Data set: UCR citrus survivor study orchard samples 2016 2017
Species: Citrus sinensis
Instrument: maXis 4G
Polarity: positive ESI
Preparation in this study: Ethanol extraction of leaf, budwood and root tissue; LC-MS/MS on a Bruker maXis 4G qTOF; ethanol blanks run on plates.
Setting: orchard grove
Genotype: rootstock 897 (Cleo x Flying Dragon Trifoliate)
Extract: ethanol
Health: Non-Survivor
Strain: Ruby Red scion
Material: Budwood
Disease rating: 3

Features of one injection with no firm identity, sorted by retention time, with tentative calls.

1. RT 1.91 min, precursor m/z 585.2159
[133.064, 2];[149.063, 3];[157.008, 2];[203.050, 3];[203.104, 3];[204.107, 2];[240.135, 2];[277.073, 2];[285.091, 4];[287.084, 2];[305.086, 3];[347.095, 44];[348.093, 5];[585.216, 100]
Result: Best ion formula, uncertain: C25H38NaO14+.
Assigned peaks: m/z 133.064 C9H9O+ | m/z 203.104 C11H16NaO2+ | m/z 277.073 C7H17O11+ | m/z 585.216 C25H38NaO14+ (precursor)

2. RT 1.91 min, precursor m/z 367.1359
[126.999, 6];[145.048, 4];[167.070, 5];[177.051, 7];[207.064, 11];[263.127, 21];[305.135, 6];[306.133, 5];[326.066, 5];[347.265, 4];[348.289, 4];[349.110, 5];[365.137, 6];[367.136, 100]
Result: Best ion formula, uncertain: C16H24NaO8+. This scan alone may not settle the call.

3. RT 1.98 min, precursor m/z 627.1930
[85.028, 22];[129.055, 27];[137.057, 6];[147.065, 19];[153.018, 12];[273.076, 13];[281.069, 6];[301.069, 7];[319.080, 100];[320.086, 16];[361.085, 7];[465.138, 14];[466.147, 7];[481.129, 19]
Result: Tentatively COc1cc(C2Oc3cc(O)cc(O)c3C(=O)C2OC2OC(COC3OC(C)C(O)C(O)C3O)C(O)C(O)C2O)ccc1O or a related isomer (C28H34O16, [M+H]+). Likely class: Flavonoids.
Possible structures for C28H34O16 [M+H]+ (probability): COc1cc(C2Oc3cc(O)cc(O)c3C(=O)C2OC2OC(COC3OC(C)C(O)C(O)C3O)C(O)C(O)C2O)ccc1O: 8% | COc1ccc(C2Oc3cc(OC4OC(CO)C(O)C(O)C4OC4OC(C)C(O)C(O)C4O)cc(O)c3C(=O)C2O)cc1O: 7% | something else: 85%
Assigned peaks: m/z 85.028 C4H5O2+ | m/z 129.055 C6H9O3+ | m/z 147.065 C6H11O4+ | m/z 153.018 C7H5O4+ | m/z 273.076 C15H13O5+ | m/z 301.069 C16H13O6+ | m/z 319.080 C16H15O7+ | m/z 465.138 C22H25O11+ | m/z 481.129 C22H25O12+

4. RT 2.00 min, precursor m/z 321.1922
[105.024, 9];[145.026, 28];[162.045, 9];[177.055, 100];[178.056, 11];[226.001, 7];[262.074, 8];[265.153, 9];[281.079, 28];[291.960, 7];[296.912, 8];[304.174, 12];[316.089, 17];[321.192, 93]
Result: Ion C16H25N4O3+, likely [M+H]+ of C16H24N4O3; structure open. Likely class: Cinnamic acids and derivatives. This scan alone may not settle the call.
Possible structures for C16H24N4O3 [M+H]+ (probability): COc1cc(C=CC(=O)NCCCCCNC(=N)N)ccc1O (in silico): 17% | something else: 83%
Assigned peaks: m/z 177.055 C10H9O3+ | m/z 265.153 C14H21N2O3+ | m/z 321.192 C16H25N4O3+ (precursor)

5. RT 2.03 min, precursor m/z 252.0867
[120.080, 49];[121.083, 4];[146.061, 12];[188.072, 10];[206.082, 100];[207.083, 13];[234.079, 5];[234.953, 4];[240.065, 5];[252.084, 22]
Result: Ion C12H14NO5+, likely [M+H]+ of C12H13NO5; structure open. This scan alone may not settle the call.
Possible structures for C12H13NO5 [M+H]+ (probability): n-carboxyacetyl-d-phenylalanine, O=C(O)CC(=O)NC(Cc1ccccc1)C(=O)O: 30% | 2-[(2-methoxy-2-oxoacetyl)amino]-3-phenylpropanoic acid, COC(=O)C(=O)NC(Cc1ccccc1)C(=O)O (in silico): 3% | something else: 67%
Assigned peaks: m/z 120.080 C8H10N+ | m/z 146.061 C9H8NO+ | m/z 206.082 C11H12NO3+ | m/z 252.084 C12H14NO5+ (precursor)

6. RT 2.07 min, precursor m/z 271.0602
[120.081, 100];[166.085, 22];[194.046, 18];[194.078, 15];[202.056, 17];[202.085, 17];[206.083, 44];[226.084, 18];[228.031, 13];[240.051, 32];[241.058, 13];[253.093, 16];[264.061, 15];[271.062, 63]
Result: Fragments with one fitting formula: 120.081 C8H10N+. Often a marker: 120.081 (phenylalanine immonium); isomers are possible.

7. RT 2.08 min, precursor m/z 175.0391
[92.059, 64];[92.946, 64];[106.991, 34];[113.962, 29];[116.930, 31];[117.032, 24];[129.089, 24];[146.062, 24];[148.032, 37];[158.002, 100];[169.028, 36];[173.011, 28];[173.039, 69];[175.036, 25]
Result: Best ion formula, uncertain: C10H7O3+. This scan alone may not settle the call. Some main peaks are unassigned, so the spectrum may be mixed.

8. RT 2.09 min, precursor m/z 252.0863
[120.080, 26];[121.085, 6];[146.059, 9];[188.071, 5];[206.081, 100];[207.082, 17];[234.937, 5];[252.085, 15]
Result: Tentatively n-carboxyacetyl-d-phenylalanine, O=C(O)CC(=O)NC(Cc1ccccc1)C(=O)O (C12H13NO5, [M+H]+).
Possible structures for C12H13NO5 [M+H]+ (probability): n-carboxyacetyl-d-phenylalanine, O=C(O)CC(=O)NC(Cc1ccccc1)C(=O)O: 66% | something else: 34%
Assigned peaks: m/z 120.080 C8H10N+ | m/z 146.059 C9H8NO+ | m/z 188.071 C11H10NO2+ | m/z 206.081 C11H12NO3+ | m/z 252.085 C12H14NO5+ (precursor)

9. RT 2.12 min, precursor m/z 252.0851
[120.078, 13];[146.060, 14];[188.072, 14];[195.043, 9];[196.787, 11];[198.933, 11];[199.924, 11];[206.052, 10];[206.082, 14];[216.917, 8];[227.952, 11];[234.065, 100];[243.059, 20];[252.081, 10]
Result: Ion formula C12H14NO5+; adduct and structure open. This scan alone may not settle the call. Some main peaks are unassigned, so the spectrum may be mixed.

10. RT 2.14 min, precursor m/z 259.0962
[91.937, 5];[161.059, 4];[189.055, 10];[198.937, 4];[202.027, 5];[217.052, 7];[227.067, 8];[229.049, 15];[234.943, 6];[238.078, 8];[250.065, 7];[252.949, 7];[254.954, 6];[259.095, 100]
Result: Best ion formula, uncertain: C15H15O4+.

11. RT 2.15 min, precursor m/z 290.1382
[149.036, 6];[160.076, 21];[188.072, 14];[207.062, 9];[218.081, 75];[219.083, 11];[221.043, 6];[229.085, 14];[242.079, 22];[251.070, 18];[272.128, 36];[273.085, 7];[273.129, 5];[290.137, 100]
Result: Best ion formula, uncertain: C16H20NO4+. This scan alone may not settle the call.
Possible structures for C16H19NO4 [M+H]+ (probability): COc1cccc2c(=O)c3c(n(C)c12)OC(C)(C)C(O)C3: 7% | Balfourodine, COc1cccc2c(=O)c3c(n(C)c12)OC(C(C)(C)O)C3: 5% | COc1ccc2c(c1)c1c(c(=O)n2C)CC(C(C)(C)O)O1: 3% | something else: 85%
Assigned peaks: m/z 160.076 C10H10NO+ | m/z 218.081 C12H12NO3+ | m/z 229.085 C14H13O3+ | m/z 242.079 C14H12NO3+ | m/z 272.128 C16H18NO3+ | m/z 290.137 C16H20NO4+ (precursor)

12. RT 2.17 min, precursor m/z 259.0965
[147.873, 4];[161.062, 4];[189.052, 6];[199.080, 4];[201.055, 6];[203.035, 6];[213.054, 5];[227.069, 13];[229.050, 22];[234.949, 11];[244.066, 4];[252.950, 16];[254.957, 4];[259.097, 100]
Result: Neutral losses: CH4O to 227.069, C2H6O to 213.054.

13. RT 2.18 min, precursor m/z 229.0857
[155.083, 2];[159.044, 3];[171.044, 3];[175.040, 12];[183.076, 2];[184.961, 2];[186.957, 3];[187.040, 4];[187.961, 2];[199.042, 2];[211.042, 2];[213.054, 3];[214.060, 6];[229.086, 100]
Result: Ion formula C14H13O3+; adduct and structure open.

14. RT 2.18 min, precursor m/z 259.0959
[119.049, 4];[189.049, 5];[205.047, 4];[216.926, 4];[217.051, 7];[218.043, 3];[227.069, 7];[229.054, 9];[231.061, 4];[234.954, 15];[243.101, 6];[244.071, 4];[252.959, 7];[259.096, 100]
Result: Best ion formula, uncertain: C15H15O4+.

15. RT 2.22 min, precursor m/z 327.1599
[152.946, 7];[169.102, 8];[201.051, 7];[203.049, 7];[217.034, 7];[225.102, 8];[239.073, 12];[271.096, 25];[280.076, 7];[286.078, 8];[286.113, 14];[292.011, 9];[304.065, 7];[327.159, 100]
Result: Best ion formula, uncertain: C20H23O4+.

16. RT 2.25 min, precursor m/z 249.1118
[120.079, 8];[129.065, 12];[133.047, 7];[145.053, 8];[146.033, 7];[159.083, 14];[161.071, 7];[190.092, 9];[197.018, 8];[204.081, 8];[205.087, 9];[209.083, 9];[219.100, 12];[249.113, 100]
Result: Ion formula C14H17O4+; adduct and structure open. This scan alone may not settle the call.

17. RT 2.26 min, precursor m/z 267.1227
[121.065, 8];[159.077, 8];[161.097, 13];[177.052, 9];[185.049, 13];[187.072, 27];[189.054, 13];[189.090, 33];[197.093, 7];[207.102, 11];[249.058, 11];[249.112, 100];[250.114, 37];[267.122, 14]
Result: Ion C14H19O5+, likely [M+H]+ of C14H18O5; structure open.
Assigned peaks: m/z 121.065 C8H9O+ | m/z 189.054 C11H9O3+ | m/z 189.090 C12H13O2+ | m/z 207.102 C12H15O3+ | m/z 249.112 C14H17O4+ | m/z 267.122 C14H19O5+ (precursor)

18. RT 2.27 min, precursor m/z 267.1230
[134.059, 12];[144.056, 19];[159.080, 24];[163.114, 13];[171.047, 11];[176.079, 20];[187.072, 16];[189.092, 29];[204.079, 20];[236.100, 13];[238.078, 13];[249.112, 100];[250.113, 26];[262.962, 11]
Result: Best ion formula, uncertain: C14H19O5+.
Assigned peaks: m/z 159.080 C11H11O+ | m/z 189.092 C12H13O2+ | m/z 249.112 C14H17O4+

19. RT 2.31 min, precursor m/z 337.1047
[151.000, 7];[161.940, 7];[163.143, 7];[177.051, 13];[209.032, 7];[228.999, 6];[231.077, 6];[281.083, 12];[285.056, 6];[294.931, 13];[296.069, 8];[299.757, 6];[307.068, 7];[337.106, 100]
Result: Best ion formula, uncertain: C18H18NaO5+.

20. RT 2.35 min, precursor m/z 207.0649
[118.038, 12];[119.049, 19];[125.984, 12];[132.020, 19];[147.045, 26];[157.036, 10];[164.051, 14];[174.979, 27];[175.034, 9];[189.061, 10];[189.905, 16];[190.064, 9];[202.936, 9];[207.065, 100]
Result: Ion C11H11O4+, likely [M+H]+ of C11H10O4; structure open.

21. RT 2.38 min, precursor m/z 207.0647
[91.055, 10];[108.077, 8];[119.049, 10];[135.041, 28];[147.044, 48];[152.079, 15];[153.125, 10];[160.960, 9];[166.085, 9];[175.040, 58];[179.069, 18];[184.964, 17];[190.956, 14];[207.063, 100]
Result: Ion C11H11O4+, likely [M+H]+ of C11H10O4; structure open.

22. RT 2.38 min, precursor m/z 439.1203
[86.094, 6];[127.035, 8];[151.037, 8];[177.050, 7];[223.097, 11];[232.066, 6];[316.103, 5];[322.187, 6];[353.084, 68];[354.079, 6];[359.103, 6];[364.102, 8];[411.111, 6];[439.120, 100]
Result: Ion C18H24NaO11+, likely [M+Na]+ of C18H24O11; structure open. Likely class: Tannins. This scan alone may not settle the call.
Possible structures for C18H24O11 [M+Na]+ (probability): COc1cc(C(=O)OCC2OC(OC(C)(C)C(=O)O)C(O)C(O)C2O)ccc1O (in silico): 17% | something else: 83%
Assigned peaks: m/z 127.035 C4H8NaO3+ | m/z 151.037 C6H8NaO3+ | m/z 223.097 C12H15O4+

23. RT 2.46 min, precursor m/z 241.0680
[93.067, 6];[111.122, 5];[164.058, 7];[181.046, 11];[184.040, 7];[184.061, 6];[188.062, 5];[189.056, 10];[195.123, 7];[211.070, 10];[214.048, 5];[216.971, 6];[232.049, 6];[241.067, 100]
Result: Ion formula C9H14NaO6+; adduct and structure open. This scan alone may not settle the call.

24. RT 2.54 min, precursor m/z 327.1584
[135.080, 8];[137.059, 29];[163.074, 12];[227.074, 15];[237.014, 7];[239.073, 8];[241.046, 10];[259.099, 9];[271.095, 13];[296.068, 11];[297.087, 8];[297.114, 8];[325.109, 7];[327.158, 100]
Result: Best ion formula, uncertain: C20H23O4+.

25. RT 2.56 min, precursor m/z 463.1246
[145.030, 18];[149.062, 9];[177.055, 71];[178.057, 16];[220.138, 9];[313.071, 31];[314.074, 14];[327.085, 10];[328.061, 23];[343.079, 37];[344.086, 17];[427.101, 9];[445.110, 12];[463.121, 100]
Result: Best ion formula, uncertain: C22H23O11+.
Assigned peaks: m/z 177.055 C10H9O3+ | m/z 313.071 C17H13O6+ | m/z 327.085 C18H15O6+ | m/z 343.079 C18H15O7+ | m/z 427.101 C22H19O9+ | m/z 445.110 C22H21O10+ | m/z 463.121 C22H23O11+ (precursor)

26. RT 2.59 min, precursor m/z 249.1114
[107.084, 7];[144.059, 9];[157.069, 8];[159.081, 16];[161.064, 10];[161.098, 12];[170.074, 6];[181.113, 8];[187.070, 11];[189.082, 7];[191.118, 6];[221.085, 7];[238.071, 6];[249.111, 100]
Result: Best ion formula, uncertain: C14H17O4+.

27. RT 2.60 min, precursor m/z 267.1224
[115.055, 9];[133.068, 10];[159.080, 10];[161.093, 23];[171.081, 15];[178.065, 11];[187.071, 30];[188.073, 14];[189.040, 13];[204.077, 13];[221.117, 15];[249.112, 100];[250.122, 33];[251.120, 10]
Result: Ion C14H19O5+, likely [M+H]+ of C14H18O5; structure open.
Assigned peaks: m/z 115.055 C9H7+ | m/z 159.080 C11H11O+ | m/z 171.081 C12H11O+ | m/z 221.117 C13H17O3+ | m/z 249.112 C14H17O4+

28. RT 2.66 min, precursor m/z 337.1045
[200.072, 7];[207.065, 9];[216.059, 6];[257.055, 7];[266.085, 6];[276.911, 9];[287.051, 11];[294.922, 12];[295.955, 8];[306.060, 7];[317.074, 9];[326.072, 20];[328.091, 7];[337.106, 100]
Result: Best ion formula, uncertain: C18H18NaO5+. Another ion of the same compound would help confirm this.

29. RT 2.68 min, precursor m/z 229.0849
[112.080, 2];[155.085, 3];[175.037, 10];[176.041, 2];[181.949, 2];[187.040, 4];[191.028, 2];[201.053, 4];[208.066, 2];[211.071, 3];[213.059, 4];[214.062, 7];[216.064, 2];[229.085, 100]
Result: Ion formula C14H13O3+; adduct and structure open.
